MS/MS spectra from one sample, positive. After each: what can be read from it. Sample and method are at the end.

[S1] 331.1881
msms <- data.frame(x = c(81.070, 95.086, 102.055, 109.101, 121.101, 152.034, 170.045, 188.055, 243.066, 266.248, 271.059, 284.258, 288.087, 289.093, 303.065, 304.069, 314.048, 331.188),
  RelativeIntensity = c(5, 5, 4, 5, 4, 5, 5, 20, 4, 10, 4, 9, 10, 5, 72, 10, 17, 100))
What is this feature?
Fragments with one fitting formula: 170.045 C7H8NO4+, 121.101 C9H13+, 109.101 C8H13+, 95.086 C7H11+, 81.070 C6H9+. Observed at 301 s.

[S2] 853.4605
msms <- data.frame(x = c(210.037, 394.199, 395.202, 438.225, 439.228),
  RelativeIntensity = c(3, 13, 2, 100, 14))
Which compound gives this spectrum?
Ion formula probably C48H66N2NaO10+. Another ion of the same compound would help confirm this. Confidence 0.81. Observed at 301 s.
Peaks: 394.199: C22H29NNaO4+ | 438.225: C24H33NNaO5+

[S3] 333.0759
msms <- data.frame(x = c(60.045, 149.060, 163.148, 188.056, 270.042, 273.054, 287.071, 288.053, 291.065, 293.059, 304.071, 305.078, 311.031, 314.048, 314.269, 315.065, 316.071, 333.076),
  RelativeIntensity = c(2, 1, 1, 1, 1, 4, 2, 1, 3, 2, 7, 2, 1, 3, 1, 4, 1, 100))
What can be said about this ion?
Ion formula probably C20H13O5+. A better scan would help confirm this. Observed at 302 s.

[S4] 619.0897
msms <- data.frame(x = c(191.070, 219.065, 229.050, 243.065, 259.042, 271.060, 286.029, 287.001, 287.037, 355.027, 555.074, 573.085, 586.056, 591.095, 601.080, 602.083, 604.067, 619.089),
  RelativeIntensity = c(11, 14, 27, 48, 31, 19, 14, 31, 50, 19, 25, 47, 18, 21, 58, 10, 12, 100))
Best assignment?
Losses from the precursor: H2O to 601.080, CO to 591.095, CH2O2 to 573.085, CH2O2 + H2O to 555.074. Candidate ion formulas, none certain: C25H24NaO17+ 0.38. Observed at 302 s.

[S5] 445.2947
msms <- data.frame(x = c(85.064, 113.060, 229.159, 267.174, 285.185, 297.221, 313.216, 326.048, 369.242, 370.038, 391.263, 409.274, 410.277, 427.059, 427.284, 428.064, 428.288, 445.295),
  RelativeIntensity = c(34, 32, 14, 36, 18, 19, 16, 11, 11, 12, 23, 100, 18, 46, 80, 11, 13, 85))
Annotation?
Ion C27H41O5+, likely [M+H]+ of C27H40O5; structure open. Confidence 0.85. Observed at 303 s.
Peaks: 113.060: C6H9O2+ | 229.159: C16H21O+ | 267.174: C19H23O+ | 285.185: C19H25O2+ | 297.221: C21H29O+ | 313.216: C21H29O2+ | 369.242: C24H33O3+ | 391.263: C27H35O2+ | 409.274: C27H37O3+ | 427.284: C27H39O4+ | 445.295: C27H41O5+ precursor

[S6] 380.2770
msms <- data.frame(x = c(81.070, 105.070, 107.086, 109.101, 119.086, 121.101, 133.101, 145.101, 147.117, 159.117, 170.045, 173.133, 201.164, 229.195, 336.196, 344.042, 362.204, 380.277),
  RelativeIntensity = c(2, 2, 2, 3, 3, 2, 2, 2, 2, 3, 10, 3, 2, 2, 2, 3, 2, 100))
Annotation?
Fragments with one fitting formula: 173.133 C13H17+, 170.045 C7H8NO4+, 159.117 C12H15+, 147.117 C11H15+, 145.101 C11H13+, 133.101 C10H13+, 121.101 C9H13+, 119.086 C9H11+, 109.101 C8H13+, 107.086 C8H11+, 105.070 C8H9+, 81.070 C6H9+. Observed at 303 s.

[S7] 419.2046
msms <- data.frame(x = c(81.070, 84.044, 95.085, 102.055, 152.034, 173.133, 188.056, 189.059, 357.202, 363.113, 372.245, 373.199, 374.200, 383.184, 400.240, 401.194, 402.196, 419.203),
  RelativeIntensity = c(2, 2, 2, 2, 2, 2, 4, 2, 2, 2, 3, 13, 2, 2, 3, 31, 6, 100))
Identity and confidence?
Ion C21H32NaO7+, likely [M+Na]+ of C21H32O7; structure open. A better scan would help confirm this. Confidence 0.88. Observed at 304 s.
Peaks: 81.070: C6H9+ | 95.085: C7H11+ | 173.133: C13H17+ | 373.199: C20H30NaO5+ | 401.194: C21H30NaO6+ | 419.203: C21H32NaO7+ precursor

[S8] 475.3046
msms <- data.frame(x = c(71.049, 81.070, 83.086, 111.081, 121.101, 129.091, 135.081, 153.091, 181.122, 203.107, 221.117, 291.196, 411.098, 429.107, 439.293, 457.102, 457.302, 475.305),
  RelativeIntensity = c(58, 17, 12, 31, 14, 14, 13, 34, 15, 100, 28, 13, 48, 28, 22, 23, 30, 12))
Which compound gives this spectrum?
Ion formula probably C28H43O6+. Confidence 0.89. Observed at 304 s.
Peaks: 71.049: C4H7O+ | 81.070: C6H9+ | 83.086: C6H11+ | 111.081: C7H11O+ | 121.101: C9H13+ | 129.091: C7H13O2+ | 135.081: C9H11O+ | 153.091: C9H13O2+ | 181.122: C11H17O2+ | 203.107: C13H15O2+ | 221.117: C13H17O3+ | 291.196: C18H27O3+ | 475.305: C28H43O6+ precursor

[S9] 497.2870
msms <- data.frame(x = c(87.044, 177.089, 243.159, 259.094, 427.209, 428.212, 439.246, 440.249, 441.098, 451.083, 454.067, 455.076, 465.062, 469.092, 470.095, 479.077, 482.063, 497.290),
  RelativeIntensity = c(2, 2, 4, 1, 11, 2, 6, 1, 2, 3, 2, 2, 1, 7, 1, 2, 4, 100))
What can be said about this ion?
Ion formula probably C28H42NaO6+. A better scan would help confirm this. Observed at 304 s.

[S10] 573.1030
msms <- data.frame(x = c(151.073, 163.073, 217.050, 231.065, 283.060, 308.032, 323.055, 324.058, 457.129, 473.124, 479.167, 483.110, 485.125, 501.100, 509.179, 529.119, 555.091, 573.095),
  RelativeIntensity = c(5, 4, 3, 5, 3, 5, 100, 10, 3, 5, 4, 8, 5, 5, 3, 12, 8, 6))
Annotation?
Ion C30H21O12+, likely [M+H]+ of C30H20O12; structure open. Confidence 0.85. Observed at 305 s.
Peaks: 231.065: C13H11O4+ | 323.055: C18H11O6+ | 473.124: C27H21O8+ | 485.125: C28H21O8+ | 555.091: C30H19O11+

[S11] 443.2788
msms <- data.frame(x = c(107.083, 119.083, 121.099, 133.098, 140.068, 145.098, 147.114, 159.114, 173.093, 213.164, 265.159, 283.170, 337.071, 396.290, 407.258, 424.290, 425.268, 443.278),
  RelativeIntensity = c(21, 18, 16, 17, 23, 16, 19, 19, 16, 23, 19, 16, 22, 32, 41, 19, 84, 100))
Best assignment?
The ion is C27H39O5+. A better scan would help confirm this. Some main peaks are unassigned, so the spectrum may be mixed. Observed at 306 s.

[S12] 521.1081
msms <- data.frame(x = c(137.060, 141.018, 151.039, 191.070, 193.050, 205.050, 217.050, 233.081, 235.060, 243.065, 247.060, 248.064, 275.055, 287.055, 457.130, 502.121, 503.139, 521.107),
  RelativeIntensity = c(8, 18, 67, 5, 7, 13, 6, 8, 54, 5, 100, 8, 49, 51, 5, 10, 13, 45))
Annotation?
Candidate ion formulas, none certain: C27H21O11+ 0.72. If C27H21O11+: fragments: 287.055 C15H11O6+, 275.055 C14H11O6+, 247.060 C13H11O5+, 243.065 C14H11O4+, 235.060 C12H11O5+, 233.081 C13H13O4+, 217.050 C12H9O4+, 205.050 C11H9O4+, 193.050 C10H9O4+, 191.070 C11H11O3+, 151.039 C8H7O3+, 141.018 C6H5O4+, 137.060 C8H9O2+. Observed at 306 s.

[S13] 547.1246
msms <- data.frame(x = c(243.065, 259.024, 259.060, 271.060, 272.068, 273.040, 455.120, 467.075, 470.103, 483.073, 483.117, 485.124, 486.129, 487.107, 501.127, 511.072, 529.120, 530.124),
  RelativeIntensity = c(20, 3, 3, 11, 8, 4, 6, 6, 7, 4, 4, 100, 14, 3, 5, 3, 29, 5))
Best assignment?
Ion C29H23O11+, likely [M+H]+ of C29H22O11; structure open. Confidence 0.80. Observed at 308 s.
Peaks: 243.065: C14H11O4+ | 271.060: C15H11O5+ | 467.075: C27H15O8+ | 483.073: C27H15O9+ | 485.124: C28H21O8+

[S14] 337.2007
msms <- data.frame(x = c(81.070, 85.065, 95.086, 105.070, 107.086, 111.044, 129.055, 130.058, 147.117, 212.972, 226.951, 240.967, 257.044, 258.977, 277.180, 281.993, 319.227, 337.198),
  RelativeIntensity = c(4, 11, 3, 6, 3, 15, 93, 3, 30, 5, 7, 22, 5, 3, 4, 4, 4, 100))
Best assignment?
Candidate ion formulas, none certain: C19H29O5+ 0.89. The first would be C19H28O5 as [M+H]+. If C19H29O5+: main product ions: 277.180 C17H25O3+, 147.117 C11H15+, 129.055 C6H9O3+, 111.044 C6H7O2+, 105.070 C8H9+, 85.065 C5H9O+. Observed at 309 s.

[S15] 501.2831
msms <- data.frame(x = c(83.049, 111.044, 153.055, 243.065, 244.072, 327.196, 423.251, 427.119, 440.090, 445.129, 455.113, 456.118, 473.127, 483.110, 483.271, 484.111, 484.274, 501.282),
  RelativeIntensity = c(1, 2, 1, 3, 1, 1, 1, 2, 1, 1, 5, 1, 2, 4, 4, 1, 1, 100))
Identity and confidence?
The ion is C27H42NaO7+. A better scan would help confirm this. Observed at 309 s.

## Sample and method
Organism: Alternaria
Instrument: Q Exactive
This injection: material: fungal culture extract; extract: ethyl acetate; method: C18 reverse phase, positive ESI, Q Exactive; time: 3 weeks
Title: Chemical and Genetic Fungal Diversity
Keywords: LCMS, ALTERNARIA
